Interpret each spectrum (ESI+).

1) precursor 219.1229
strong (above 20% of base peak) | 87.0439 [C4H7O2+ (C6H12O3 lost)] 95.0853 [C7H11+ (C3H8O5 lost)] 119.0855 [C9H11+ (CH8O5 lost)] 137.0962 [C9H13O+ (CH6O4 lost)] 160.0761 165.0911 [C10H13O2+ (3 H2O lost)] 201.1122 [C10H17O4+ (H2O lost)] 202.0865
weak (below 20%) | 73.0283 [C3H5O2+ (C7H14O3 lost)] 91.0542 [C7H7+ (C3H12O5 lost)] 101.0232 [C4H5O3+ (C6H14O2 lost)] 109.1013 [C8H13+ (C2H6O5 lost)] 158.0813 159.1167 172.9532 176.9720 190.9523 195.9428
-> Tentatively 4-hydroxydecanedioic acid, O=C(O)CCCCCC(O)CCC(=O)O or a related isomer (C10H18O5, [M+H]+). Class: Hydroxy acids and derivatives. Estimated probability 0.63. Elutes at 148 s.
Chance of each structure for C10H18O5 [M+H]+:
- Hydroxysebacic acid, O=C(O)CCCCCCC(O)CC(=O)O (0.30)
- 4-hydroxydecanedioic acid, O=C(O)CCCCCC(O)CCC(=O)O (0.05)
- 5-Hydroxysebacate, O=C(O)CCCCC(O)CCCC(=O)O (0.05)
- 2-Hydroxydecanedioic acid, O=C(O)CCCCCCCC(O)C(=O)O (0.03)
- not listed (0.57)

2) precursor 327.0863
strong (above 20% of base peak) | 116.0705 [C5H10NO2+] 182.0492 [C6H8N5S+ (C5H7NO4 lost)] 208.0293 [C7H6N5OS+ (C4H9NO3 lost)]
weak (below 20%) | 63.9502 70.0653 [C4H8N+] 72.0811 [C4H10N+]
-> Tentatively CSc1nc(NC(=O)NC(C(=O)O)C(C)O)c2[nH]cnc2n1 (C11H14N6O4S, [M+H]+). Estimated probability 0.55. Elutes at 150 s.
Chance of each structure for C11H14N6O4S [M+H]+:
- CSc1nc(NC(=O)NC(C(=O)O)C(C)O)c2[nH]cnc2n1 (0.55)
- not listed (0.45)

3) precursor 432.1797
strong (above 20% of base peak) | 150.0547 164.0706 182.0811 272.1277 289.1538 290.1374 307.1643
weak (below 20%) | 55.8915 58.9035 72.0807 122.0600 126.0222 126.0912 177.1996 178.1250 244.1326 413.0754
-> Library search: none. Ranked ion formulas (unconfirmed): C18H30N3O7S+ 0.30. Low-mass fragments fit 126.0912 C7H12NO+, 122.0600 C7H8NO+, 72.0807 C4H10N+. Elutes at 150 s.

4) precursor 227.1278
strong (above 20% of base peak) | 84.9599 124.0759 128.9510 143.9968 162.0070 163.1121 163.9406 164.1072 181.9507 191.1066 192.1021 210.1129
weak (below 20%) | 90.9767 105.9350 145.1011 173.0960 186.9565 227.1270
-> The ion is C12H19O4+. A better scan would help confirm this. Some main peaks are unassigned, so the spectrum may be mixed. Elutes at 152 s.

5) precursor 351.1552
strong (above 20% of base peak) | 170.0811 [C8H12NO3+ (C9H11NO3 lost)] 182.0811 [C9H12NO3+ (C8H11NO3 lost)] 194.0815 [C10H12NO3+ (C7H11NO3 lost)]
weak (below 20%) | 90.9767 110.0601 [C6H8NO+] 124.0756 [C7H10NO+] 140.0693 148.0754 [C9H10NO+] 152.0705 [C8H10NO2+ (C9H13NO4 lost)] 164.0703 [C9H10NO2+ (C8H13NO4 lost)] 166.0858 [C9H12NO2+ (C8H11NO4 lost)] 168.0655 [C8H10NO3+ (C9H13NO3 lost)] 183.0843
-> Ion formula probably C17H23N2O6+. A better scan would help confirm this. Estimated probability 0.64. Elutes at 153 s.

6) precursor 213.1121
strong (above 20% of base peak) | 84.9596 88.0755 117.0700 [C9H9+ (C2H8O4 lost)] 124.0757 131.0855 [C10H11+ (CH6O4 lost)] 138.0913 149.0962 [C10H13O+ (CH2O2 + H2O lost)] 149.9403 159.0804 [C11H11O+ (3 H2O lost)] 177.0908 [C11H13O2+ (2 H2O lost)] 194.1169
weak (below 20%) | 93.0695 [C7H9+ (C4H8O4 lost)] 111.0435 [C6H7O2+ (C5H10O2 lost)] 121.1011 [C9H13+ (C2H4O4 lost)] 125.0791 131.9298 172.9768 213.1125 [precursor]
-> Ion formula probably C11H17O4+. Estimated probability 0.84. Elutes at 155 s.

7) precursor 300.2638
strong (above 20% of base peak) | 128.1070 [C7H14NO+ (C9H20N2O lost)] 142.1228 [C8H16NO+ (C8H18N2O lost)] 168.1383 [C10H18NO+ (C6H16N2O lost)] 300.2638 [precursor]
weak (below 20%) | 57.9188 86.0601 [C4H8NO+] 86.0967 [C5H12N+] 89.0595 118.9285 123.1167 [C9H15+ (C7H19N3O2 lost)] 169.1398 203.8069 237.1637
-> Ion formula probably C16H34N3O2+. A better scan would help confirm this. Estimated probability 0.88. Elutes at 156 s.

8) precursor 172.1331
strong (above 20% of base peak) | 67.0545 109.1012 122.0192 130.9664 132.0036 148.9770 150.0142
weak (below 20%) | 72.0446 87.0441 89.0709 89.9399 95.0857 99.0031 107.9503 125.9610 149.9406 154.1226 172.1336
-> Ion formula probably C9H18NO2+. Some main peaks are unassigned, so the spectrum may be mixed. Elutes at 157 s.

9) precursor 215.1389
strong (above 20% of base peak) | 109.1012 [C8H13+ (C2H6N2O3 lost)] 137.0962 [C9H13O+ (CH6N2O2 lost)] 154.1226 [C9H16NO+ (CH3NO2 lost)] 172.1332 [C9H18NO2+ (HNCO lost)]
weak (below 20%) | 56.0499 [C3H6N+ (C7H13NO3 lost)] 67.0546 [C5H7+ (C5H12N2O3 lost)] 69.0701 [C5H9+ (C5H10N2O3 lost)] 95.0856 [C7H11+ (C3H8N2O3 lost)] 119.0856 [C9H11+ (CH8N2O3 lost)] 136.1119 155.1262 157.0262
-> Likely Dethiobiotin, CC1NC(=O)NC1CCCCCC(=O)O (C10H18N2O3, [M+H]+). Estimated probability 0.78. Elutes at 157 s.
Chance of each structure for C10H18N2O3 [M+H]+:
- Dethiobiotin, CC1NC(=O)NC1CCCCCC(=O)O (0.78)
- not listed (0.22)

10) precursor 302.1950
strong (above 20% of base peak) | 86.0966 [C5H12N+] 112.0757 [C6H10NO+ (C9H18O4 lost)] 140.0705 [C7H10NO2+ (C8H18O3 lost)] 143.1178 180.1017 266.1748 [C15H24NO3+ (2 H2O lost)] 302.1961 [precursor]
weak (below 20%) | 55.0547 [C4H7+] 75.0555 84.9599 100.0753 [C5H10NO+] 101.0597 [C5H9O2+] 124.0760 [C7H10NO+ (C8H18O4 lost)] 132.1020 [C6H14NO2+ (C9H14O3 lost)] 171.1128 184.1326 [C10H18NO2+ (C5H10O3 lost)] 237.9073 256.8819
-> Likely formula C15H27NO5 ([M+H]+, ion C15H28NO5+). A better scan would help confirm this. Estimated probability 0.80. Elutes at 158 s.

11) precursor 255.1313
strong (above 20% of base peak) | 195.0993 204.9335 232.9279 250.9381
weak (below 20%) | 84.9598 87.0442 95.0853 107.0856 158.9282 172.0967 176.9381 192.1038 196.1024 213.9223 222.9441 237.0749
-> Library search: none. Formula: undetermined. Low-mass fragments fit 172.0967 C8H14NO3+, 87.0442 C4H7O2+. Elutes at 159 s.

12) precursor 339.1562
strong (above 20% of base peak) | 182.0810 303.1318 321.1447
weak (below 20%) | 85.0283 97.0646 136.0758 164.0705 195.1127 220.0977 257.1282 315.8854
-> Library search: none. Formula: undetermined. Mass differences fit H2O to 321.1447. Low-mass fragments fit 136.0758 C8H10NO+, 97.0646 C6H9O+, 85.0283 C4H5O2+. Elutes at 163 s.

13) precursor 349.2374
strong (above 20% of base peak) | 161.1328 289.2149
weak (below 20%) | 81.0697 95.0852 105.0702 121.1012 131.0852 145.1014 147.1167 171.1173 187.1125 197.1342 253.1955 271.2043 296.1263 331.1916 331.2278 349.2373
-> The ion is C21H33O4+. Elutes at 168 s.

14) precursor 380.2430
strong (above 20% of base peak) | 230.1752 [C12H24NO3+ (C9H10O2 lost)] 380.2434 [precursor]
weak (below 20%) | 82.0652 [C5H8N+] 89.0598 91.0545 [C7H7+] 107.0494 [C7H7O+] 142.1229 [C8H16NO+] 187.1437 211.1118 212.1647 [C12H22NO2+ (C9H12O3 lost)] 224.1644 [C13H22NO2+ (C8H12O3 lost)] 229.1247 239.8902 242.1755 [C13H24NO3+ (C8H10O2 lost)] 260.1855 [C13H26NO4+ (C8H8O lost)] 281.1521 327.1583 363.1796
-> Likely formula C21H33NO5 ([M+H]+, ion C21H34NO5+). A better scan would help confirm this. Estimated probability 0.71. Elutes at 171 s.

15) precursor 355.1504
strong (above 20% of base peak) | 124.0758 [C7H10NO+] 150.0373 182.0812 [C9H12NO3+ (C7H11NO4 lost)] 190.0858 [C11H12NO2+ (C5H11NO5 lost)] 214.0530 218.0804 [C12H12NO3+ (C4H11NO4 lost)] 223.1693 [C14H23O2+ (C2N2O5 lost)] 259.1073 [C14H15N2O3+ (C2H8O4 lost)] 277.1183 [C14H17N2O4+ (C2H6O3 lost)] 308.8993 319.1285 [C16H19N2O5+ (2 H2O lost)]
weak (below 20%) | 95.0854 [C7H11+] 116.0701 [C5H10NO2+] 123.0804 [C8H11O+] 138.0915 [C8H12NO+] 155.0702 [C8H11O3+] 164.0709 [C9H10NO2+ (C7H13NO5 lost)] 176.0703 [C10H10NO2+ (C6H13NO5 lost)]
-> Ion formula probably C16H23N2O7+. A better scan would help confirm this. Estimated probability 0.68. Elutes at 173 s.

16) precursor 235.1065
strong (above 20% of base peak) | 56.9653 97.9914 179.1069 [C11H15O2+ (CN2O lost)] 191.0810 [C10H11N2O2+ (C2H4O lost)] 217.0978 [C12H13N2O2+ (H2O lost)] 235.1080 [precursor]
weak (below 20%) | 57.0703 [C4H9+ (C8H6N2O3 lost)] 58.9609 84.9601 99.9870 116.0023 117.9974 147.0916 [C9H11N2+ (C3H4O3 lost)] 189.1028 [C11H13N2O+ (CH2O2 lost)]
-> Ion formula probably C12H15N2O3+. A better scan would help confirm this. Estimated probability 0.89. Elutes at 173 s.

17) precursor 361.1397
strong (above 20% of base peak) | 255.1131 [C15H15N2O2+ (C3H6O4 lost)] 263.1618 273.1234 [C15H17N2O3+ (C3H4O3 lost)] 283.1076 [C16H15N2O3+ (C2H6O3 lost)] 301.1189 [C16H17N2O4+ (C2H4O2 lost)] 361.1383 [precursor]
weak (below 20%) | 57.0708 [C4H9+] 72.0728 227.1184 [C14H15N2O+ (C4H6O5 lost)] 261.2148 271.1086 [C15H15N2O3+ (C3H6O3 lost)] 279.1120 [C17H15N2O2+ (CH6O4 lost)] 286.7423 300.9701 325.1160 333.1441 [C17H21N2O5+ (CO lost)] 343.1266
-> Likely formula C18H20N2O6 ([M+H]+, ion C18H21N2O6+). Estimated probability 0.73. Elutes at 173 s.

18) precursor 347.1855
strong (above 20% of base peak) | 247.1485 [C19H19+ (CH8O5 lost)] 265.1584 [C19H21O+ (CH6O4 lost)] 266.1172 276.1013 283.1688 [C19H23O2+ (CH2O2 + H2O lost)] 311.1653 [C20H23O3+ (2 H2O lost)]
weak (below 20%) | 173.0963 [C12H13O+ (C8H14O4 lost)] 181.1015 [C14H13+ (C6H14O5 lost)] 187.1117 [C13H15O+ (C7H12O4 lost)] 207.1171 209.1328 [C16H17+ (C4H10O5 lost)] 248.1072 258.0895 [C15H14O4+•] 266.1614 287.1389 294.1114 312.1218 329.1486
-> Ion formula probably C20H27O5+. Estimated probability 0.88. Elutes at 174 s.

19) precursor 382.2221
strong (above 20% of base peak) | 265.1583 [C19H21O+ (CH11NO5 lost)] 283.1693 [C19H23O2+ (CH9NO4 lost)] 311.1630 [C20H23O3+ (H9NO3 lost)] 329.1743 [C20H25O4+ (2 H2O + NH3 lost)] 347.1851 [C20H27O5+ (H2O + NH3 lost)]
weak (below 20%) | 75.0442 [C3H7O2+] 173.0957 [C12H13O+] 187.1116 [C13H15O+ (C7H17NO5 lost)] 199.1114 [C14H15O+ (C6H17NO5 lost)] 209.1324 [C16H17+ (C4H15NO6 lost)] 214.1071 [C10H16NO4+ (C10H16O2 lost)] 225.1284 247.1486 [C19H19+ (CH13NO6 lost)] 266.1610 293.1526 [C20H21O2+ (H11NO4 lost)] 301.1804 [C19H25O3+ (CH7NO3 lost)] 312.1650 348.1889
-> Likely formula C20H28O6 ([M+NH4]+, ion C20H32NO6+). Estimated probability 0.87. Elutes at 175 s.

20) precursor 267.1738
strong (above 20% of base peak) | 249.1637 [C19H21+ (H2O lost)] 267.1745 [precursor]
weak (below 20%) | 57.0704 [C4H9+] 87.0443 102.0553 165.0704 [C13H9+ (C6H14O lost)] 186.1122 201.8727 205.0995 207.1173 [C16H15+ (C3H8O lost)] 231.1022
-> Ion formula probably C19H23O+. Estimated probability 0.82. Elutes at 177 s.

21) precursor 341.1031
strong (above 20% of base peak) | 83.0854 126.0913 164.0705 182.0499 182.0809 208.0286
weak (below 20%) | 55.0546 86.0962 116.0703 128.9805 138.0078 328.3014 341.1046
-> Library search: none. Formula: undetermined. Low-mass fragments fit 126.0913 C7H12NO+, 116.0703 C5H10NO2+, 86.0962 C5H12N+, 83.0854 C6H11+, 55.0546 C4H7+. Elutes at 177 s.

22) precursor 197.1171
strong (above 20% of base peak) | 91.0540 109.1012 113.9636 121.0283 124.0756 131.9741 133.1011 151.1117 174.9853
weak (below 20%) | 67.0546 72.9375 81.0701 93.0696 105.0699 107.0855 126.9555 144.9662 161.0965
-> Likely formula C11H16O3 ([M+H]+, ion C11H17O3+). Some main peaks are unassigned, so the spectrum may be mixed. Elutes at 178 s.

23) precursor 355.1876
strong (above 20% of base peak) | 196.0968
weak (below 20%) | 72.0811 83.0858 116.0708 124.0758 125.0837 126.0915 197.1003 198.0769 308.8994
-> Ion formula probably C20H28NaO4+. Another ion of the same compound would help confirm this. Some main peaks are unassigned, so the spectrum may be mixed. Elutes at 189 s.

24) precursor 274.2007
strong (above 20% of base peak) | 102.0548 [C4H8NO2+ (C10H20O2 lost)] 116.0704 [C5H10NO2+ (C9H18O2 lost)] 214.1802 [C12H24NO2+ (C2H4O2 lost)] 232.9283 250.9379 274.2007 [precursor]
weak (below 20%) | 57.0704 [C4H9+] 71.0857 [C5H11+] 84.9598 95.0853 [C7H11+ (C7H17NO4 lost)] 109.1014 [C8H13+ (C6H15NO4 lost)] 158.9279 162.0758 [C6H12NO4+ (C8H16 lost)] 204.9329 210.9500 214.9174 222.9442 238.1797 [C14H24NO2+ (2 H2O lost)]
-> Likely formula C14H27NO4 ([M+H]+, ion C14H28NO4+). Estimated probability 0.81. Elutes at 193 s.

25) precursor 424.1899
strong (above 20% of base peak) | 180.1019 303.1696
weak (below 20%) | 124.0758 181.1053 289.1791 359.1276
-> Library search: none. Ranked ion formulas (unconfirmed): C20H30N3O5S+ 0.31. Low-mass fragments fit 124.0758 C7H10NO+. Elutes at 196 s.

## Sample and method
Source: Mus musculus
Instrument: Q Exactive
Preparation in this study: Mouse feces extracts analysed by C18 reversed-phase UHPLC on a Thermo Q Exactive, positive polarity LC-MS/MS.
Medium: high-fat diet
Genotype: wild type
Material: feces
Dataset: SEED - Fpr1
